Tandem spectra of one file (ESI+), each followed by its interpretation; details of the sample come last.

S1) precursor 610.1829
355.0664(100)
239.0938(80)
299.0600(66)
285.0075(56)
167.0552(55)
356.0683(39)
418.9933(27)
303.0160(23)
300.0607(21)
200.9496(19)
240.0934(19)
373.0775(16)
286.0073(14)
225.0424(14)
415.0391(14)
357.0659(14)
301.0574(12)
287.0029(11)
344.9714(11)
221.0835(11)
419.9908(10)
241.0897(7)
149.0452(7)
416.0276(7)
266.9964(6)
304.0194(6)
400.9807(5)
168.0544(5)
Likely siloxane background ion. Confidence 0.95. RT = 9.8 min

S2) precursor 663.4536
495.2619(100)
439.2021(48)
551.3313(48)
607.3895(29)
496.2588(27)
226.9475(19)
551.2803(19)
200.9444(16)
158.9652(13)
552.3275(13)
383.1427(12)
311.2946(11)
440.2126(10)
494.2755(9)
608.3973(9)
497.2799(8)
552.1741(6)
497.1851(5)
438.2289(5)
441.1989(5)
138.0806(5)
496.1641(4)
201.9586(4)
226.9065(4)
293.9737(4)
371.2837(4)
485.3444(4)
Losses from the precursor: C4H8 to 607.3895. Peaks explained: 607.3895 C38H56O4P+, 551.3313 C34H48O4P+, 495.2619 C30H40O4P+, 439.2021 C26H32O4P+. [M+H]+ of C42H63O4P, probably Tris(2,4-di-tert-butylphenyl)phosphate, CC(C)(C)c1ccc(OP(=O)(Oc2ccc(C(C)(C)C)cc2C(C)(C)C)Oc2ccc(C(C)(C)C)cc2C(C)(C)C)c(C(C)(C)C)c1. Confidence 0.79. RT = 9.9 min.
Possible structures for C42H63O4P [M+H]+ (probability): 79% Tris(2,4-di-tert-butylphenyl)phosphate, CC(C)(C)c1ccc(OP(=O)(Oc2ccc(C(C)(C)C)cc2C(C)(C)C)Oc2ccc(C(C)(C)C)cc2C(C)(C)C)c(C(C)(C)C)c1; 21% something else

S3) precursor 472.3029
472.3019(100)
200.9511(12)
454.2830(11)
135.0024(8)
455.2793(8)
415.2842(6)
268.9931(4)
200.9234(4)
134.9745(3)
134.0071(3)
Losses from the precursor: NH3 to 455.2793. The ion is C26H43NNaO5+. A better scan would help confirm this. RT = 9.9 min

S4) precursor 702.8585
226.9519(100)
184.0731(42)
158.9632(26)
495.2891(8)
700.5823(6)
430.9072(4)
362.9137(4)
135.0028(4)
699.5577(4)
Probably not a sample metabolite as such: salt cluster ion, C7H14O21P2Na9+. A better scan would help confirm this. Confidence 0.78. RT = 10.0 min

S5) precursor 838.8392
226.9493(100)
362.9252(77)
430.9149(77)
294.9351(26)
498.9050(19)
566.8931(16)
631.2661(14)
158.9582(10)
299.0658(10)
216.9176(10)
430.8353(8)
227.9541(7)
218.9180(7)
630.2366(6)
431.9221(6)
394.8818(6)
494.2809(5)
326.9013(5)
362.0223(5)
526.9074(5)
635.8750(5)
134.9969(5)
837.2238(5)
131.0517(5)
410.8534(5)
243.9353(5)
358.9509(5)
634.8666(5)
Probably not a sample metabolite as such: salt cluster ion, C12H12O24Na13+. Confidence 0.71. RT = 10.0 min

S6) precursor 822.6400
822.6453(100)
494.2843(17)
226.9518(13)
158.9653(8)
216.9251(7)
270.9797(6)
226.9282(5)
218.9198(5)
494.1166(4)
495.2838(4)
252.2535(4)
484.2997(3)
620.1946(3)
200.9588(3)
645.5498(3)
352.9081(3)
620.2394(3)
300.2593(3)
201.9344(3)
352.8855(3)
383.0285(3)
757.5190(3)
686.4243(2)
Ion formula probably C46H89NNaO9+. A better scan would help confirm this. RT = 10.1 min

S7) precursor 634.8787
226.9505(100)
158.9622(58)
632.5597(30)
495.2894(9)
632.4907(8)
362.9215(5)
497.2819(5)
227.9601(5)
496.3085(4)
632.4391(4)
Likely inorganic or metal-containing ion. A better scan would help confirm this. Confidence 0.78. RT = 10.2 min

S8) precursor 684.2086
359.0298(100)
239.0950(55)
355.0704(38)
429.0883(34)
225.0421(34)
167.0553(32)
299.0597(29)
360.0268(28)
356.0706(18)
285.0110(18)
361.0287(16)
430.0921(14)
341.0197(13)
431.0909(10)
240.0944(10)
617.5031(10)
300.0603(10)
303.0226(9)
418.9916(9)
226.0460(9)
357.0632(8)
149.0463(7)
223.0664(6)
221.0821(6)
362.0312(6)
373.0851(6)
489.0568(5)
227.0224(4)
Likely siloxane background ion. Confidence 0.95. RT = 10.3 min

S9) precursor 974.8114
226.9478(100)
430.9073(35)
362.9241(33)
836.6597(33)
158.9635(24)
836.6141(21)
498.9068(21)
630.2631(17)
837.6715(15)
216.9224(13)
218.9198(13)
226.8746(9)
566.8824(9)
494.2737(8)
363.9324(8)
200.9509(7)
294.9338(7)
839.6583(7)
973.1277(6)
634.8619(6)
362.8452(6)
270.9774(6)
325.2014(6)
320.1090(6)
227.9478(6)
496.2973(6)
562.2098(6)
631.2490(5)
Ion formula probably C63H108NO6+. A better scan would help confirm this. Much of the strong signal is not assigned to this ion. RT = 10.5 min

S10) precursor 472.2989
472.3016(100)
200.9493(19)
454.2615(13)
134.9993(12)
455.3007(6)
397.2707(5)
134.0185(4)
The ion is C26H43NNaO5+. A better scan would help confirm this. RT = 10.5 min

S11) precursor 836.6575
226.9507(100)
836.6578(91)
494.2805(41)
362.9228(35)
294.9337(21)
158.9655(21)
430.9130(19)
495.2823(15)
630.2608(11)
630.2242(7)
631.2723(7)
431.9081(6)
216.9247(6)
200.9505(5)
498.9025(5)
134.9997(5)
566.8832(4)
Ion formula probably C49H91NO7P+. A better scan would help confirm this. Much of the strong signal is not assigned to this ion. RT = 10.5 min

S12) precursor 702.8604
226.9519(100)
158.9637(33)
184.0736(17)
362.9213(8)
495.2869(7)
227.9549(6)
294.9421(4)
Probably not a sample metabolite as such: salt cluster ion, C7H14O21P2Na9+. Confidence 0.82. RT = 10.6 min

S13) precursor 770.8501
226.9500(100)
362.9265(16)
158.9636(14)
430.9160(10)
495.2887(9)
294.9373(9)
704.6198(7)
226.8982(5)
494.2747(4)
Probably not a sample metabolite as such: salt cluster ion, C11H7O18F6Na10+. Confidence 0.90. RT = 10.6 min

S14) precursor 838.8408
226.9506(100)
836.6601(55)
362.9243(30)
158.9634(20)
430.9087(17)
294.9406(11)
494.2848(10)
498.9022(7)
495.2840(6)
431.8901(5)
Probably not a sample metabolite as such: salt cluster ion, C12H8O20F6Na11+. Confidence 0.89. RT = 10.6 min

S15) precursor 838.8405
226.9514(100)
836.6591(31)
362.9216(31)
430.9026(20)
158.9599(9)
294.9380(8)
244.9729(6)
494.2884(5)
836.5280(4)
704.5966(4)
Probably not a sample metabolite as such: salt cluster ion, C12H8O20F6Na11+. A better scan would help confirm this. Confidence 0.88. RT = 10.6 min

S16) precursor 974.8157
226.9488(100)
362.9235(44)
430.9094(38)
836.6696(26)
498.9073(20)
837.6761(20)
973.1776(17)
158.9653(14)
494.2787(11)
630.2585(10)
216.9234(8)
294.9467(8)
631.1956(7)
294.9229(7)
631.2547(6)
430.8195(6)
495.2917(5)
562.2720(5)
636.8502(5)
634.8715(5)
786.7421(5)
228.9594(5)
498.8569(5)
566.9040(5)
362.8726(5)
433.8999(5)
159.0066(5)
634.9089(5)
Fragment formulas: 836.6696 C53H90NO6+, 495.2917 C34H39O3+. Ion formula probably C63H108NO6+. Much of the strong signal is not assigned to this ion. RT = 10.6 min

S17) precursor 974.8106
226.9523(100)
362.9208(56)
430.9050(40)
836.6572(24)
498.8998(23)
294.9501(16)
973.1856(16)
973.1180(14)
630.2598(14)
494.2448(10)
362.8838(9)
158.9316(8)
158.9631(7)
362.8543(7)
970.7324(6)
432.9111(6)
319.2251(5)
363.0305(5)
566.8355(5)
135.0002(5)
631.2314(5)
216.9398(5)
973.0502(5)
Ion formula probably C63H108NO6+. A better scan would help confirm this. Much of the strong signal is not assigned to this ion. RT = 10.7 min

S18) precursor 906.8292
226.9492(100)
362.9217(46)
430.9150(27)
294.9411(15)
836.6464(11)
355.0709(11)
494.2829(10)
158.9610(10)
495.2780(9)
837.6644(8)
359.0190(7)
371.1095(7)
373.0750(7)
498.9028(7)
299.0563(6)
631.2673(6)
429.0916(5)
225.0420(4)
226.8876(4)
Probably not a sample metabolite as such: salt cluster ion, C13H13O26Na14+. A better scan would help confirm this. Confidence 0.88. RT = 10.7 min

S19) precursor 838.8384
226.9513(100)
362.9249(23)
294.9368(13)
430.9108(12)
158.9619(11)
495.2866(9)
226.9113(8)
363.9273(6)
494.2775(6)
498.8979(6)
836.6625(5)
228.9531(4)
Probably not a sample metabolite as such: salt cluster ion, C12H8O20F6Na11+. Confidence 0.89. RT = 10.8 min

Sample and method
Source given for the study: animalia
Instrument: maXis
Preparation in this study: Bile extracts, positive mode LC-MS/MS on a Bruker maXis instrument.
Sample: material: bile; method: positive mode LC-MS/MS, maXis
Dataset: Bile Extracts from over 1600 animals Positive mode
Tags: Bile Acids, Animals, Bile Salts
